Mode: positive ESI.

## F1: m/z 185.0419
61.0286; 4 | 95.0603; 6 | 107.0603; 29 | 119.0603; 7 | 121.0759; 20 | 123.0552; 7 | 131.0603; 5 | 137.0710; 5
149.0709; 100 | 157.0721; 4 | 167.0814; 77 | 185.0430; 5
Best ion formula, uncertain: C6H10NaO5+. This ion alone may not settle the call. Some main peaks are unassigned, so the spectrum may be mixed. Elutes at 5.3 min.

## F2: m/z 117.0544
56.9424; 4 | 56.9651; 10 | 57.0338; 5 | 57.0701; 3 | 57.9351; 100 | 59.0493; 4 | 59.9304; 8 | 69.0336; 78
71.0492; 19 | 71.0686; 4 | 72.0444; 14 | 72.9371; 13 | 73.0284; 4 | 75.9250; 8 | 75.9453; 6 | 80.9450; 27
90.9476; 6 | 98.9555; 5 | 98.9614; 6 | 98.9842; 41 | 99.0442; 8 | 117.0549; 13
Likely formula C5H8O3 ([M+H]+, ion C5H9O3+). Elutes at 5.3 min.

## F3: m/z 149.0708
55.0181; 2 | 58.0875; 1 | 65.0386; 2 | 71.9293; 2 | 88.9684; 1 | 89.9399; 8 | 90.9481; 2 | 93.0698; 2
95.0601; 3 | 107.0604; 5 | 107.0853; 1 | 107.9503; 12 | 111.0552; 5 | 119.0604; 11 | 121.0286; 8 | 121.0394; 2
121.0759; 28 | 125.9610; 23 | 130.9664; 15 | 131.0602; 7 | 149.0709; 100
Ion formula C8H9N2O+; adduct and structure open. Elutes at 5.3 min.

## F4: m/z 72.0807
53.0389; 2 | 55.0545; 64 "C4H7+ loss of NH3" | 56.0498; 3 "C3H6N+ loss of CH4" | 57.0576; 21 | 60.5202; 1 | 69.5252; 2 | 72.0808; 100 "C4H10N+ precursor"
Ion formula C4H10N+; adduct and structure open. May be an in-source fragment. Confidence 1.00. Elutes at 5.3 min.

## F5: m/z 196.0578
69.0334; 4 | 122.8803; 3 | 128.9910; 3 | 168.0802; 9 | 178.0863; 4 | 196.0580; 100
Ion formula C7H11NNaO4+; adduct and structure open. This ion alone may not settle the call. Elutes at 5.3 min.

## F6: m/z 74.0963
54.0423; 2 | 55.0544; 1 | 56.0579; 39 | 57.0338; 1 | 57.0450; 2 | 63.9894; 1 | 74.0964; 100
Ion formula C4H12N+; adduct and structure open. Elutes at 5.3 min.

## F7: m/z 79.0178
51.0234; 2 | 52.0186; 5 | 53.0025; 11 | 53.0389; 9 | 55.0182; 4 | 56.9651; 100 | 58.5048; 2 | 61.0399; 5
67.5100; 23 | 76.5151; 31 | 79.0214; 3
Ion formula C5H3O+; adduct and structure open. May be an in-source fragment. Some main peaks are unassigned, so the spectrum may be mixed. Elutes at 5.4 min.

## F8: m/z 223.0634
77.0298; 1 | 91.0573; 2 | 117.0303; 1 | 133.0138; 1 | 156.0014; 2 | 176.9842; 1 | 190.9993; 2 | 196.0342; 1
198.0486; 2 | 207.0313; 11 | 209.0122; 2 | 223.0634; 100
Likely siloxane background ion. Confidence 0.95. Elutes at 5.4 min.

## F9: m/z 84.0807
51.9441; 25 | 56.0498; 100 "C3H6N+ loss of C2H4" | 84.0807; 98 "C5H10N+ precursor"
Likely formula C5H9N ([M+H]+, ion C5H10N+). Confidence 0.79. Elutes at 5.4 min.

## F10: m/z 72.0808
53.0389; 2 | 55.0546; 57 "C4H7+ loss of NH3" | 56.0498; 3 "C3H6N+ loss of CH4" | 57.0576; 22 | 72.0808; 100 "C4H10N+ precursor"
Likely formula C4H9N ([M+H]+, ion C4H10N+). Confidence 0.92. Elutes at 5.4 min.
Chance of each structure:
  Pyrrolidine, C1CCNC1 as [M+H]+: 0.38
  1-amino-2-methylpropan-2-ol, CC(C)(O)CN as [M+H-H2O]+: 0.05
  something else: 0.57

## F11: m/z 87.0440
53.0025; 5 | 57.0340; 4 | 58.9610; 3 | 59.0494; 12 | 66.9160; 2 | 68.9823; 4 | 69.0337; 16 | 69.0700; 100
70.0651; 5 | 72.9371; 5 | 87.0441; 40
Ion formula C4H7O2+; adduct and structure open. A better scan would help confirm this. Elutes at 5.4 min.

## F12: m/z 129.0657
53.0025; 2 | 55.0545; 3 "C4H7+ loss of CH2N2O2" | 55.9347; 67 | 56.0134; 6 "C2H2NO+ loss of C3H7NO" | 58.0653; 22 "C3H8N+ loss of C2HNO2" | 59.9304; 2 | 69.0336; 71 "C4H5O+ loss of CH4N2O" | 70.9579; 6
72.9370; 3 | 73.0397; 11 "C2H5N2O+ loss of C3H4O" | 83.0490; 5 | 83.0603; 5 "C4H7N2+ loss of CH2O2" | 84.0444; 63 "C4H6NO+ loss of CH3NO" | 84.0806; 2 | 86.0600; 78 "C4H8NO+ loss of HNCO" | 87.0436; 3
88.9683; 13 | 90.9476; 3 | 97.0282; 3 | 101.0252; 5 | 101.0708; 4 "C4H9N2O+ loss of CO" | 103.9429; 2 | 105.9345; 2 | 105.9547; 2
106.0040; 5 | 106.9789; 2 | 111.0438; 5 | 112.0392; 12 "C5H6NO2+ loss of NH3" | 118.9673; 2 | 124.0147; 2 | 129.0656; 100 "C5H9N2O2+ precursor"
Tentatively 5,6-dihydro thymine, CC1CNC(=O)NC1=O (C5H8N2O2, [M+H]+). Confidence 0.70. Elutes at 5.4 min.
Chance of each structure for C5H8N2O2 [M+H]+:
  5,6-dihydro thymine, CC1CNC(=O)NC1=O: 0.70
  something else: 0.30

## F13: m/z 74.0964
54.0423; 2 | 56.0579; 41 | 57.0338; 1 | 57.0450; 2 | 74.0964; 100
Ion formula C4H12N+; adduct and structure open. Elutes at 5.4 min.

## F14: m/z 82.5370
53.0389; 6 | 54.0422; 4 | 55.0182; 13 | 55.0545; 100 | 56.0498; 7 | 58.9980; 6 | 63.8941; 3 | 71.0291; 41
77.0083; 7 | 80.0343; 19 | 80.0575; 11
No confident match or formula. Elutes at 5.4 min.

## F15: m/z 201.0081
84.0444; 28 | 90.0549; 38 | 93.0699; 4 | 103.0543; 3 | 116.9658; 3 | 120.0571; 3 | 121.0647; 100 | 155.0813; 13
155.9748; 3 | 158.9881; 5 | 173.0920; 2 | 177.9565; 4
Likely inorganic or metal-containing ion. A better scan would help confirm this. Confidence 0.78. Elutes at 5.4 min.

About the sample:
Species: Homo sapiens
Method: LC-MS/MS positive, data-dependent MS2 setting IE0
Treatment: smokers
Material: urine
Study: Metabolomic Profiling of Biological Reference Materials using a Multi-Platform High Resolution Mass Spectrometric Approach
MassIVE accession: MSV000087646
